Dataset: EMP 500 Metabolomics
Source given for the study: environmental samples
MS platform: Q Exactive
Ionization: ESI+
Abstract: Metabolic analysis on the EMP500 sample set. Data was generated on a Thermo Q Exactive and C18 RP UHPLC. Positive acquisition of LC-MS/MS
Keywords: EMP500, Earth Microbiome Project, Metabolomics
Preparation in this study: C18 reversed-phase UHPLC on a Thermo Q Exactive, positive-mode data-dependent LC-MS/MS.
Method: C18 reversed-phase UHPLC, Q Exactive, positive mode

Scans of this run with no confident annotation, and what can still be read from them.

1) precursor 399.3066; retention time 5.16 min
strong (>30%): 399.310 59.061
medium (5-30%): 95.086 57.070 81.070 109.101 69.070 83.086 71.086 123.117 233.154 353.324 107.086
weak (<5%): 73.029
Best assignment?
C21H44NaO5+; most likely C21H44O5 as [M+Na]+. No structure assigned. This ion alone may not settle the call. Estimated probability 0.73.
Fragment ions: 57.070 = C4H9+; 69.070 = C5H9+; 71.086 = C5H11+; 73.029 = C3H5O2+; 81.070 = C6H9+; 83.086 = C6H11+; 95.086 = C7H11+; 107.086 = C8H11+; 109.101 = C8H13+; 123.117 = C9H15+; 399.310 = C21H44NaO5+ (precursor)

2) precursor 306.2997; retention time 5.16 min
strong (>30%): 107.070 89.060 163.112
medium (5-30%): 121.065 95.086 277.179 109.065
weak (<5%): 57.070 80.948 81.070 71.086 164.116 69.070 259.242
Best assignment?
C17H40NO3+; most likely C17H36O3 as [M+NH4]+. No structure assigned. Estimated probability 0.71.
Structure candidates for C17H36O3 [M+NH4]+, most likely first: 2-(2-tridecoxyethoxy)ethanol, CCCCCCCCCCCCCOCCOCCO 0.39; something else 0.61
Fragment ions: 57.070 = C4H9+; 95.086 = C7H11+; 107.070 = C4H11O3+

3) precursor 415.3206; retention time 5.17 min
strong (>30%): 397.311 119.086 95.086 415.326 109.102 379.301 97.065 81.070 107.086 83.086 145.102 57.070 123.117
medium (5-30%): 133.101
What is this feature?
Precursor loses H2O to 397.311, 2 H2O to 379.301. Small ions: 145.102 C11H13+, 133.101 C10H13+, 123.117 C9H15+, 119.086 C9H11+, 109.102 C8H13+, 107.086 C8H11+, 95.086 C7H11+, 83.086 C6H11+, 81.070 C6H9+, 57.070 C4H9+.

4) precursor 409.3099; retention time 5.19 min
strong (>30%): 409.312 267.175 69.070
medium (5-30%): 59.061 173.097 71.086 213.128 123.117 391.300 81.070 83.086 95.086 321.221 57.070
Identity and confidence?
Ion formula probably C28H41O2+. Estimated probability 0.81.
Fragment ions: 57.070 = C4H9+; 69.070 = C5H9+; 71.086 = C5H11+; 81.070 = C6H9+; 83.086 = C6H11+; 95.086 = C7H11+; 123.117 = C9H15+; 173.097 = C12H13O+; 213.128 = C15H17O+; 267.175 = C19H23O+; 321.221 = C23H29O+ (C5H12O lost); 391.300 = C28H39O+ (H2O lost); 409.312 = C28H41O2+ (precursor)

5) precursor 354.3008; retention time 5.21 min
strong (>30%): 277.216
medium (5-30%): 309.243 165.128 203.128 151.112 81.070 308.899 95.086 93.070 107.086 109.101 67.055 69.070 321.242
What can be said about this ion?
Tentatively the lipid FA 21:3;O (C21H36O3, [M+NH4]+). Estimated probability 0.59.
Fragment ions: 67.055 = C5H7+; 69.070 = C5H9+; 81.070 = C6H9+; 93.070 = C7H9+; 95.086 = C7H11+; 107.086 = C8H11+; 109.101 = C8H13+; 151.112 = C10H15O+; 165.128 = C11H17O+; 277.216 = C18H29O2+ (C3H11NO lost); 309.243 = C19H33O3+ (C2H7N lost)

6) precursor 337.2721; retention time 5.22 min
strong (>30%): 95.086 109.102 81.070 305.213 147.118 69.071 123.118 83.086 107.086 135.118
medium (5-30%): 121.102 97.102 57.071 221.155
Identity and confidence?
Small ions: 135.118 C10H15+, 123.118 C9H15+, 121.102 C9H13+, 109.102 C8H13+, 107.086 C8H11+, 97.102 C7H13+, 95.086 C7H11+, 83.086 C6H11+, 81.070 C6H9+, 69.071 C5H9+, 57.071 C4H9+.

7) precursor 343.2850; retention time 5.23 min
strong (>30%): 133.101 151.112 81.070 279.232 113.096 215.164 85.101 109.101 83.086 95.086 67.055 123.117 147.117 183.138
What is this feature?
C20H39O4+; most likely C20H38O4 as [M+H]+. No structure assigned. Estimated probability 0.77.
Fragment ions: 67.055 = C5H7+; 81.070 = C6H9+; 83.086 = C6H11+; 85.101 = C6H13+; 95.086 = C7H11+; 109.101 = C8H13+; 113.096 = C7H13O+; 123.117 = C9H15+; 133.101 = C10H13+; 147.117 = C11H15+; 151.112 = C10H15O+; 183.138 = C11H19O2+; 215.164 = C12H23O3+; 279.232 = C18H31O2+ (C2H8O2 lost)

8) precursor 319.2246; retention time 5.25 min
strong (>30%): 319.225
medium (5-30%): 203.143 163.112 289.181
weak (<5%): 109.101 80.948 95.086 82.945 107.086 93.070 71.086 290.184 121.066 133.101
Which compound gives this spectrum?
Ion formula probably C18H32NaO3+. Estimated probability 0.59.
Fragment ions: 71.086 = C5H11+; 93.070 = C7H9+; 95.086 = C7H11+; 107.086 = C8H11+; 109.101 = C8H13+; 121.066 = C8H9O+; 133.101 = C10H13+; 163.112 = C11H15O+; 319.225 = C18H32NaO3+ (precursor)

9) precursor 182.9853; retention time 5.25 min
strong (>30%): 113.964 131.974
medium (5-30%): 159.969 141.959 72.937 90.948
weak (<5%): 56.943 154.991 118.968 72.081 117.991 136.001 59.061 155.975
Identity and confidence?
Reads as inorganic or metal-containing ion. Estimated probability 0.80.

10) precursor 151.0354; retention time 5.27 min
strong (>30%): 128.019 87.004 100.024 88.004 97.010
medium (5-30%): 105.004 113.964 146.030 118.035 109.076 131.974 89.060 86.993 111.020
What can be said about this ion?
Likely magnesium adduct ion: MgC5H7N2O2+. Estimated probability 0.64.

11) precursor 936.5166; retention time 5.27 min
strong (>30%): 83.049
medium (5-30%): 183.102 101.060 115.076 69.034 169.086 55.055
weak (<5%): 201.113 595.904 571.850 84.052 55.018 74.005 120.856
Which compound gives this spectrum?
Small ions: 69.034 C4H5O+, 55.055 C4H7+.

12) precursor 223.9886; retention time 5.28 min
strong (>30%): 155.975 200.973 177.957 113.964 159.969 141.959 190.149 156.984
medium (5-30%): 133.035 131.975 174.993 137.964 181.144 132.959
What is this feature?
Reads as inorganic or metal-containing ion. Estimated probability 0.80.

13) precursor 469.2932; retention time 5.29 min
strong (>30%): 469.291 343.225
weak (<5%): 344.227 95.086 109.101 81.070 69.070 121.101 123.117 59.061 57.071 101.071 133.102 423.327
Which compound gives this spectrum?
Small ions: 123.117 C9H15+, 121.101 C9H13+, 109.101 C8H13+, 95.086 C7H11+, 81.070 C6H9+, 69.070 C5H9+, 59.061 C2H7N2+.

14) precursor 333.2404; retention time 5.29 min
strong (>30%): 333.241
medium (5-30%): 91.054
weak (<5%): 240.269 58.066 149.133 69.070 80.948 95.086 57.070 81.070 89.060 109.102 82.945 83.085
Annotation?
Ion formula probably C19H34NaO3+. Estimated probability 0.51.
Fragment ions: 57.070 = C4H9+; 69.070 = C5H9+; 81.070 = C6H9+; 83.085 = C6H11+; 91.054 = C7H7+; 95.086 = C7H11+; 109.102 = C8H13+; 149.133 = C11H17+; 333.241 = C19H34NaO3+ (precursor)

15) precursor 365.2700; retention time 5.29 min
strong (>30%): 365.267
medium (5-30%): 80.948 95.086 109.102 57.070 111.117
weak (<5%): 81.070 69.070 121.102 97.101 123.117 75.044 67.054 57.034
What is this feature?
Ion formula probably C22H37O4+. This scan alone may not settle the call. Estimated probability 0.88.
Fragment ions: 57.034 = C3H5O+; 57.070 = C4H9+; 67.054 = C5H7+; 69.070 = C5H9+; 75.044 = C3H7O2+; 81.070 = C6H9+; 95.086 = C7H11+; 97.101 = C7H13+; 109.102 = C8H13+; 111.117 = C8H15+; 121.102 = C9H13+; 123.117 = C9H15+; 365.267 = C22H37O4+ (precursor)

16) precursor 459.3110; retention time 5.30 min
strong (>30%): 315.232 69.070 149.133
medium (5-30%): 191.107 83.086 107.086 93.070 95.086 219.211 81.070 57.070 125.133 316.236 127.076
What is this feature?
Tentatively Chaxine B, CC(C)C(C)C=CC(C)C1CCC2C(=CC(=O)OC3(C)CCC(O)CC3=O)C(=O)CCC21C or a related isomer (C28H42O5, [M+H]+). Estimated probability 0.51.
Structure candidates for C28H42O5 [M+H]+, most likely first: Chaxine B, CC(C)C(C)C=CC(C)C1CCC2C(=CC(=O)OC3(C)CCC(O)CC3=O)C(=O)CCC21C 0.41; CC(C)C(C)C=CC(C)C1CCC2C(=CC(=O)OC3CCC(C)(O)C(=O)C3)C(=O)CCC21C 0.16; something else 0.43
Fragment ions: 57.070 = C4H9+; 69.070 = C5H9+; 81.070 = C6H9+; 83.086 = C6H11+; 93.070 = C7H9+; 95.086 = C7H11+; 107.086 = C8H11+; 125.133 = C9H17+; 127.076 = C7H11O2+; 149.133 = C11H17+; 191.107 = C12H15O2+; 219.211 = C16H27+; 315.232 = C21H31O2+

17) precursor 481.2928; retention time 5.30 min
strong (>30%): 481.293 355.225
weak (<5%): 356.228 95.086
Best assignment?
C28H42NaO5+; most likely C28H42O5 as [M+Na]+. No structure assigned. Estimated probability 0.84.
Structure candidates for C28H42O5 [M+Na]+, most likely first: Chaxine B, CC(C)C(C)C=CC(C)C1CCC2C(=CC(=O)OC3(C)CCC(O)CC3=O)C(=O)CCC21C 0.30; CC(C)C(C)C=CC(C)C1CCC2C(=CC(=O)OC3CCC(C)(O)C(=O)C3)C(=O)CCC21C 0.05; something else 0.65

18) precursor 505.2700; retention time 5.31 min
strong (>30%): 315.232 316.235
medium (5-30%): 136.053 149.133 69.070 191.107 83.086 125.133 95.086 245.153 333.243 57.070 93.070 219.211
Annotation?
Ranked ion formulas (unconfirmed): C30H37N2O5+, score 0.14. Small ions: 149.133 C11H17+, 125.133 C9H17+, 95.086 C7H11+, 93.070 C7H9+, 83.086 C6H11+, 69.070 C5H9+, 57.070 C4H9+.

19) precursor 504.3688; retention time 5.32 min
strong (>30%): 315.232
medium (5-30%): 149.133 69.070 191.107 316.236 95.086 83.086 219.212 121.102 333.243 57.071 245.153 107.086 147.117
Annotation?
C30H50NO5+; most likely C30H46O5 as [M+NH4]+. No structure assigned. Estimated probability 0.89.
Fragment ions: 57.071 = C4H9+; 69.070 = C5H9+; 83.086 = C6H11+; 95.086 = C7H11+; 107.086 = C8H11+; 121.102 = C9H13+; 147.117 = C11H15+; 149.133 = C11H17+; 191.107 = C12H15O2+; 219.212 = C16H27+; 245.153 = C16H21O2+; 315.232 = C21H31O2+; 333.243 = C21H33O3+

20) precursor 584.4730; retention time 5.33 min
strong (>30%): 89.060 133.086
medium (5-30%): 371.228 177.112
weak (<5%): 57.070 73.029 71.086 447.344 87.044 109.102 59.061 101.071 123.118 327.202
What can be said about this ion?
Tentatively CCCCCCCCCCCCCCOCCOCCOCCOCCOCCOCCOCCOCCO or a related isomer (C30H62O9, [M+NH4]+). Likely class: Organooxygen compounds. Estimated probability 0.60.
Structure candidates for C30H62O9 [M+NH4]+, most likely first: CCCCCCCCCCCCCCOCCOCCOCCOCCOCCOCCOCCOCCO 0.60; something else 0.40
Fragment ions: 89.060 = C4H9O2+; 133.086 = C6H13O3+; 177.112 = C8H17O4+; 371.228 = C16H35O9+

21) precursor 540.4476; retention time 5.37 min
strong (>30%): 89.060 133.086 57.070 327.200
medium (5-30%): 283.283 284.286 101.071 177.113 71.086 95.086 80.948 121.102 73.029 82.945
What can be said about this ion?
C28H62NO8+; most likely C28H58O8 as [M+NH4]+. No structure assigned. Estimated probability 0.86.
Structure candidates for C28H58O8 [M+NH4]+, most likely first: CCCCCCCCCCCCCCOCCOCCOCCOCCOCCOCCOCCO 0.50; something else 0.50
Fragment ions: 57.070 = C4H9+; 71.086 = C5H11+; 73.029 = C3H5O2+; 95.086 = C7H11+; 121.102 = C9H13+; 327.200 = C14H31O8+

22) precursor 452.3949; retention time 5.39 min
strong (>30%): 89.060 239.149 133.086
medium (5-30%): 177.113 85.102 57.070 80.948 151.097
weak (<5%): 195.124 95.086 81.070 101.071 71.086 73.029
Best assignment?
Tentatively CCCCCCCCCCCCCCOCCOCCOCCOCCOCCO or a related isomer (C24H50O6, [M+NH4]+). Estimated probability 0.53.
Structure candidates for C24H50O6 [M+NH4]+, most likely first: CCCCCCCCCCCCCCOCCOCCOCCOCCOCCO 0.53; something else 0.47
Fragment ions: 57.070 = C4H9+; 85.102 = C6H13+; 151.097 = C6H15O4+; 239.149 = C10H23O6+

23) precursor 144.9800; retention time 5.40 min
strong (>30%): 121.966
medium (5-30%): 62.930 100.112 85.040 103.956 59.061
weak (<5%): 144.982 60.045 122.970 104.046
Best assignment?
Reads as inorganic or metal-containing ion. This scan alone may not settle the call. Estimated probability 0.72.

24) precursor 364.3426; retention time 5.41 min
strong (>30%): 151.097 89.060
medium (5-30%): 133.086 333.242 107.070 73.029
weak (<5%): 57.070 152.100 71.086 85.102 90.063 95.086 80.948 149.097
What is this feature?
Tentatively 2-[2-(2-tetradecoxyethoxy)ethoxy]ethanol, CCCCCCCCCCCCCCOCCOCCOCCO or a related isomer (C20H42O4, [M+NH4]+). Estimated probability 0.59.
Structure candidates for C20H42O4 [M+NH4]+, most likely first: 2-[2-(2-tetradecoxyethoxy)ethoxy]ethanol, CCCCCCCCCCCCCCOCCOCCOCCO 0.59; something else 0.41
Fragment ions: 73.029 = C3H5O2+; 107.070 = C4H11O3+; 151.097 = C6H15O4+

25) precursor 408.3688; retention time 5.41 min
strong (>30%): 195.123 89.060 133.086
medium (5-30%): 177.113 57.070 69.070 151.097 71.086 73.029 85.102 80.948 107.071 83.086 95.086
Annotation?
Tentatively 2-[2-[2-(2-tetradecoxyethoxy)ethoxy]ethoxy]ethanol, CCCCCCCCCCCCCCOCCOCCOCCOCCO or a related isomer (C22H46O5, [M+NH4]+). Likely class: Organooxygen compounds. Estimated probability 0.62.
Structure candidates for C22H46O5 [M+NH4]+, most likely first: 2-[2-[2-(2-tetradecoxyethoxy)ethoxy]ethoxy]ethanol, CCCCCCCCCCCCCCOCCOCCOCCOCCO 0.62; something else 0.38
Fragment ions: 57.070 = C4H9+; 69.070 = C5H9+; 71.086 = C5H11+; 73.029 = C3H5O2+; 83.086 = C6H11+; 85.102 = C6H13+; 95.086 = C7H11+; 107.071 = C4H11O3+; 151.097 = C6H15O4+; 195.123 = C8H19O5+

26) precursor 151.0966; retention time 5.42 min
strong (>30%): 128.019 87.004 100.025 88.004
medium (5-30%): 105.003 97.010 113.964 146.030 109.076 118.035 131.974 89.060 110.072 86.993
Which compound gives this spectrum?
Ion formula C6H15O4+; adduct and structure open. Much of the strong signal is not assigned to this ion.

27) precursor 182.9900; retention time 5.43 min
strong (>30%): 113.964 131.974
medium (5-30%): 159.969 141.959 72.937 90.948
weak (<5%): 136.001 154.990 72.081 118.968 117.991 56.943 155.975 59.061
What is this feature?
Reads as inorganic or metal-containing ion. Estimated probability 0.80.

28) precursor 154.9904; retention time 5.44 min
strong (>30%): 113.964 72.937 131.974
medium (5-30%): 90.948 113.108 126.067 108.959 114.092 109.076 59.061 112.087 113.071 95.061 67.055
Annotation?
Reads as inorganic or metal-containing ion. Estimated probability 0.80.

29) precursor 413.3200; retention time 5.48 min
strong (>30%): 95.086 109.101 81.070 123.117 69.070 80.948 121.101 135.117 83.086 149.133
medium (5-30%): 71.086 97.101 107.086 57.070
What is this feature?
Ranked ion formulas (unconfirmed): C31H41+, score 0.62. Assuming C31H41+: assigned ions: 149.133 C11H17+, 135.117 C10H15+, 123.117 C9H15+, 121.101 C9H13+, 109.101 C8H13+, 107.086 C8H11+, 97.101 C7H13+, 95.086 C7H11+, 83.086 C6H11+, 81.070 C6H9+, 71.086 C5H11+, 69.070 C5H9+, 57.070 C4H9+.
